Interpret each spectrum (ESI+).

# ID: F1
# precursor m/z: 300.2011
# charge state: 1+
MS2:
mass=89.060, height=999 [C4H9O2+ (piece *CCOCCO)]
mass=133.086, height=493
mass=283.175, height=360 [C12H27O7+]
mass=248.940, height=221
mass=177.112, height=126
mass=204.933, height=112
mass=230.930, height=65
mass=232.928, height=64
mass=272.944, height=58
mass=276.957, height=58
mass=84.960, height=47
mass=244.948, height=41
mass=239.149, height=41 [C10H23O6+ (piece *OCCOCCOCCOCCOCCO)]
mass=81.070, height=41 [C6H9+]
mass=69.070, height=37
mass=186.923, height=35
mass=222.943, height=33
mass=71.086, height=32
mass=83.086, height=31
mass=250.938, height=30
mass=195.122, height=29
mass=95.086, height=29
-> [M+NH4]+ of C12H26O7, probably Hexaethylene glycol, OCCOCCOCCOCCOCCOCCO. Retention 10 s.
Possible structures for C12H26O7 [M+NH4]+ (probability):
- 0.89 Hexaethylene glycol, OCCOCCOCCOCCOCCOCCO
- 0.11 not listed

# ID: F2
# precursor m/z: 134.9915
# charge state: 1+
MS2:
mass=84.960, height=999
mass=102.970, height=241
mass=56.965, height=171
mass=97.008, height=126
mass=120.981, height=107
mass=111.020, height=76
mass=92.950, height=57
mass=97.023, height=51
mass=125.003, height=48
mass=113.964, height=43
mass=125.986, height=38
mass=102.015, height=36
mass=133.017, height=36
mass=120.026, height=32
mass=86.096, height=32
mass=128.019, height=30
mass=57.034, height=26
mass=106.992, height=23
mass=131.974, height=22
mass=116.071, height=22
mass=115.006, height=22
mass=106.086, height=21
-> Likely inorganic or metal-containing ion. A better scan would help confirm this. Retention 10 s.

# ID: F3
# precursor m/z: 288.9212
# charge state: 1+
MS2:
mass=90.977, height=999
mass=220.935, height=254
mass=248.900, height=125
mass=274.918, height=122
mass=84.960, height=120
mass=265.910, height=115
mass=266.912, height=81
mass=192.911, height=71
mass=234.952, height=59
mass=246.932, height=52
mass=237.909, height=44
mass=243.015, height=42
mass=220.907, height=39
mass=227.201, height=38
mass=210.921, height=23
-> Likely inorganic or metal-containing ion. Retention 11 s.

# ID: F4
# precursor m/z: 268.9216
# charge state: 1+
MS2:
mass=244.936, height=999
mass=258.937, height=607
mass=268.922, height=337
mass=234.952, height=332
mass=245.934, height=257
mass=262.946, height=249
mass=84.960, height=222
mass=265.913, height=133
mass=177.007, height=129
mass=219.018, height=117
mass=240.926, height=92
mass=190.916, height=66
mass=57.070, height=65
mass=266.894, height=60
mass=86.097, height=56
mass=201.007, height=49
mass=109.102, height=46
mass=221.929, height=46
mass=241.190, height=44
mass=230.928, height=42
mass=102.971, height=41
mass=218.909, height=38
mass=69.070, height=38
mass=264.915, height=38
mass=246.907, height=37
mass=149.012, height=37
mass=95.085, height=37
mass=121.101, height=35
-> Likely inorganic or metal-containing ion. Retention 11 s.

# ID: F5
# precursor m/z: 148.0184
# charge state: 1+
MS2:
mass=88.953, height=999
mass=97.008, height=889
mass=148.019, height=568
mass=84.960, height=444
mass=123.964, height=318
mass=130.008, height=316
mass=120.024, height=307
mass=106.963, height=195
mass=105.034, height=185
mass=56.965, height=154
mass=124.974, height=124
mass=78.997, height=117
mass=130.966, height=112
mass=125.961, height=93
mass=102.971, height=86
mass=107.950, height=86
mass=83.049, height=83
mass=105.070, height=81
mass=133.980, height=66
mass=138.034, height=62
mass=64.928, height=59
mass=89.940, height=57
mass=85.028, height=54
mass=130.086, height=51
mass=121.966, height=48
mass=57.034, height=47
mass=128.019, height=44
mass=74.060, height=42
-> Neutral losses: H2O to 130.008, CO to 120.024. By mass alone: 85.028 C4H5O2+, 83.049 C5H7O+. Formula: undetermined. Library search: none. Retention 11 s.

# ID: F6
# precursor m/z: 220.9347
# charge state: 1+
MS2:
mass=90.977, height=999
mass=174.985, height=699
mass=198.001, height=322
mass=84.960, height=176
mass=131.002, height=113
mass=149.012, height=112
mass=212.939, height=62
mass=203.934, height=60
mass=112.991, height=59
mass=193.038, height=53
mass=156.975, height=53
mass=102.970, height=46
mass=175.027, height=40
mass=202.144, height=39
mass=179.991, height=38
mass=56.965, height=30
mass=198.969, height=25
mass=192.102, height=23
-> Likely inorganic or metal-containing ion. Retention 11 s.

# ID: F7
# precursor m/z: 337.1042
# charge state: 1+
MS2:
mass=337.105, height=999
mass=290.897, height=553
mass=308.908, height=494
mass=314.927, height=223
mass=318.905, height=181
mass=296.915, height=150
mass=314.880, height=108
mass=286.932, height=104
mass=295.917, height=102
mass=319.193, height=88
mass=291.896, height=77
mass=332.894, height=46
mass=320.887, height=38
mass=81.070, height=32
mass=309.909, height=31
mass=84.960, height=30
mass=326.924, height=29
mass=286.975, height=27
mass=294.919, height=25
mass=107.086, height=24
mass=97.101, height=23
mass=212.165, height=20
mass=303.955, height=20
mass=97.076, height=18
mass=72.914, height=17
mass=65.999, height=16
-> Composition C18H18NaO5+; not identified further. Another ion of the same compound would help confirm this. Some main peaks are unassigned, so the spectrum may be mixed. Retention 12 s.

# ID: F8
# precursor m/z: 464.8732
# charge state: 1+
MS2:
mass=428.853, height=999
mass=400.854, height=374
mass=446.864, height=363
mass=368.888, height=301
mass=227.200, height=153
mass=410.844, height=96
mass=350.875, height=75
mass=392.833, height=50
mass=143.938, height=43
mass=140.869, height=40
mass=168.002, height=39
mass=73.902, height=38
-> Likely inorganic or metal-containing ion. Retention 12 s.

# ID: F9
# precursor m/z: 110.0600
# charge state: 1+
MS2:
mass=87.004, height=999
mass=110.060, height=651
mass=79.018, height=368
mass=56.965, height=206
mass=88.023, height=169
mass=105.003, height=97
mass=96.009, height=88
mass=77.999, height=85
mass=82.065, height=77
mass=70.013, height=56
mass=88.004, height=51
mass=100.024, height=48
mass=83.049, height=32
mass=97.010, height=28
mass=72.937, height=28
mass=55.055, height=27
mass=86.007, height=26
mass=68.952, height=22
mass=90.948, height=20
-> Best ion formula, uncertain: C6H8NO+. A better scan would help confirm this. Some main peaks are unassigned, so the spectrum may be mixed. Retention 12 s.

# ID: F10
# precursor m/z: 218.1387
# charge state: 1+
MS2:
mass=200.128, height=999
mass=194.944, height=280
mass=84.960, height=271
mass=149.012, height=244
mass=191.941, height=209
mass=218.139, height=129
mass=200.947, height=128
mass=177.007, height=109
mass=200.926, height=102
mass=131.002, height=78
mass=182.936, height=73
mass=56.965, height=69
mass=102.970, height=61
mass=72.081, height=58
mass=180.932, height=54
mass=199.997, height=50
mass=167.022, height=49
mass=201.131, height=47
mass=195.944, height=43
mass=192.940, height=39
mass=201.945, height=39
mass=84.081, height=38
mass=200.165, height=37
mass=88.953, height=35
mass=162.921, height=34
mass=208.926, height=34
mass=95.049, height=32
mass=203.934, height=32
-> Best ion formula, uncertain: C10H20NO4+. Retention 13 s.

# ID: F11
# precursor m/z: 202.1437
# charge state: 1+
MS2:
mass=184.133, height=999 [C10H18NO2+]
mass=84.960, height=310
mass=184.969, height=284
mass=156.175, height=267
mass=202.144, height=188 [precursor]
mass=156.139, height=171 [C9H18NO+]
mass=86.096, height=129 [C5H12N+]
mass=56.965, height=104
mass=161.002, height=93
mass=193.946, height=71
mass=102.092, height=67 [C5H12NO+]
mass=178.977, height=63
mass=175.029, height=61
mass=102.970, height=58
mass=129.139, height=55
mass=174.185, height=54
mass=110.097, height=54 [C7H12N+]
mass=57.070, height=48 [C4H9+]
mass=157.018, height=46
mass=148.019, height=45
mass=95.049, height=45 [C6H7O+]
mass=72.081, height=44 [C4H10N+]
mass=192.054, height=42
mass=70.066, height=42 [C4H8N+]
mass=185.137, height=42
mass=121.065, height=41 [C8H9O+]
mass=183.986, height=40
mass=174.044, height=39
-> Best ion formula, uncertain: C10H20NO3+. Retention 13 s.

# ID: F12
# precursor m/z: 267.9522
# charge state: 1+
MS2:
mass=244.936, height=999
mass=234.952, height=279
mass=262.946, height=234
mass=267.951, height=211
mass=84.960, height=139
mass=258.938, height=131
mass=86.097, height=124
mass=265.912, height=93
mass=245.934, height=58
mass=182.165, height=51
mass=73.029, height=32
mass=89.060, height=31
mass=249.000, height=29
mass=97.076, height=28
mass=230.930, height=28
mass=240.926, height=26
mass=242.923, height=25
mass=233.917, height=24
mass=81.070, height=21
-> Likely inorganic or metal-containing ion. Retention 13 s.

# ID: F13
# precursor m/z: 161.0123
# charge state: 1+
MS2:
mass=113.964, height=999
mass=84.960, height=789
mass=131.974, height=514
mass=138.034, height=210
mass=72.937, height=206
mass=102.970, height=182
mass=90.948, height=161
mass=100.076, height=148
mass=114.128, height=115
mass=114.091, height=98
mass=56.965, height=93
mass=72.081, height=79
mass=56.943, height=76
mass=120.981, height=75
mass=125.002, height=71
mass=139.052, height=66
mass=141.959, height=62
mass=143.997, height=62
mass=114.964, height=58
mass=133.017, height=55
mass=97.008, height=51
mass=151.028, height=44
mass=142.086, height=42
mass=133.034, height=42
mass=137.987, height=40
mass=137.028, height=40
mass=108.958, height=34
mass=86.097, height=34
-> Reads as calcium adduct ion (CaC4H9O4+). A better scan would help confirm this. Retention 14 s.

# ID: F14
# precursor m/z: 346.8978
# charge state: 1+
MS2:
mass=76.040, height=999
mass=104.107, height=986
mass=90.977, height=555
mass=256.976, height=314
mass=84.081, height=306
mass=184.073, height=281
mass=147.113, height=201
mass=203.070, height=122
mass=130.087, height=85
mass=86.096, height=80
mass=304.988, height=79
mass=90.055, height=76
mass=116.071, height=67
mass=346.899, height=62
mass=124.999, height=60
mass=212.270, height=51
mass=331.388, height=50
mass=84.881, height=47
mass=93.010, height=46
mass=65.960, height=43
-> By mass alone: 130.087 C6H12NO2+, 116.071 C5H10NO2+, 104.107 C5H14NO+, 90.055 C3H8NO2+, 86.096 C5H12N+, 84.081 C5H10N+, 76.040 C2H6NO2+. Commonly read as 104.107 (choline), 84.081 (lysine or pipecolate immonium), though other structures fit. Formula: undetermined. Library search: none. Retention 14 s.

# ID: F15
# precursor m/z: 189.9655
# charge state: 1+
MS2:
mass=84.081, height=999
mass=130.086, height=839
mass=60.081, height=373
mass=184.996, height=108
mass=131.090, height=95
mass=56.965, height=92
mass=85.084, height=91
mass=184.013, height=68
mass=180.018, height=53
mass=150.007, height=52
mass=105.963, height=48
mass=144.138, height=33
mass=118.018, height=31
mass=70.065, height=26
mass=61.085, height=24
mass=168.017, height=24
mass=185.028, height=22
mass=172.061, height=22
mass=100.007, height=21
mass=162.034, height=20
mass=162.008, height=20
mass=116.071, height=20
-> Likely inorganic or metal-containing ion. A better scan would help confirm this. Retention 14 s.

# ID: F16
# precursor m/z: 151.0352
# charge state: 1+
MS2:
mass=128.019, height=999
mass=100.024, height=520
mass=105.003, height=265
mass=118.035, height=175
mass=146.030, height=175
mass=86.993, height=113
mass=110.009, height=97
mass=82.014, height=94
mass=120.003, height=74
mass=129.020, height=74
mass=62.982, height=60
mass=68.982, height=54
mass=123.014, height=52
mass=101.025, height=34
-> Reads as magnesium adduct ion (MgC5H7N2O2+). Retention 15 s.

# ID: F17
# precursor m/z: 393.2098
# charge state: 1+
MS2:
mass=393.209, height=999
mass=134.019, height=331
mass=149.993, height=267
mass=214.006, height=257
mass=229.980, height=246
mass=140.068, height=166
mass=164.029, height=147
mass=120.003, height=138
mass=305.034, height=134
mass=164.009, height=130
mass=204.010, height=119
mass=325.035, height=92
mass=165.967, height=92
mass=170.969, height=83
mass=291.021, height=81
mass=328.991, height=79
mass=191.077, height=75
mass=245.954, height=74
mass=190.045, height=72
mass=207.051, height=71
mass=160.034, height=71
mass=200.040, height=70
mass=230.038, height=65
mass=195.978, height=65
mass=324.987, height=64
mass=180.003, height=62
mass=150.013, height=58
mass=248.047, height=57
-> Best ion formula, uncertain: C16H34NaO9+. Another ion of the same compound would help confirm this. Retention 15 s.

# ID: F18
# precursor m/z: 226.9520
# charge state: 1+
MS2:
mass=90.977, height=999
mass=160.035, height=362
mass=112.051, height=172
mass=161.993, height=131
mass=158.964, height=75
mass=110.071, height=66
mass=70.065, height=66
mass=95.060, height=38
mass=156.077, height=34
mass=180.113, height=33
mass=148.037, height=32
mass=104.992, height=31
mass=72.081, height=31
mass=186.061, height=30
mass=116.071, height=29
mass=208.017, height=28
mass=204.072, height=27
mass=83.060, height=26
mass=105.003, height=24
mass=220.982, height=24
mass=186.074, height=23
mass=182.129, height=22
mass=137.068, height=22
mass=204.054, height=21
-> Reads as salt cluster ion (C3H3O6Na4+). A better scan would help confirm this. Retention 16 s.

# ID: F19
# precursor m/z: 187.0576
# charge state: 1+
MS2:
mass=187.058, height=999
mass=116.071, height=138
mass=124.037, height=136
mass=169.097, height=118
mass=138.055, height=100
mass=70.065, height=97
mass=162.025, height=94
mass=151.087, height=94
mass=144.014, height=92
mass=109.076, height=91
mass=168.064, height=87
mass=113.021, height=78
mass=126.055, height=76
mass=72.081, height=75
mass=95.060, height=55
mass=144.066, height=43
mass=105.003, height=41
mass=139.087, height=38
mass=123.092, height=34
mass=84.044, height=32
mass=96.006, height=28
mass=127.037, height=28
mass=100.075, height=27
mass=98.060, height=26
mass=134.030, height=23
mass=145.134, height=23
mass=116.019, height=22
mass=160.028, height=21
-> Neutral losses: C2H4O2 to 127.037. By mass alone: 95.060 C5H7N2+, 84.044 C4H6NO+. Commonly read as 84.044 (glutamate or glutamine fragment), though other structures fit. Formula: undetermined. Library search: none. Retention 16 s.

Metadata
Source: Homo sapiens
Acquired on: Q Exactive
Study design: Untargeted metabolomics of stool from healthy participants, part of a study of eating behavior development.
Extract: ethanol-water (9:1)
Method: C18 RP-UHPLC, Q Exactive, positive mode
Clinical group: healthy
Material: stool
Data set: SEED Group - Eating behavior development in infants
Keywords: Metabolomics
Repository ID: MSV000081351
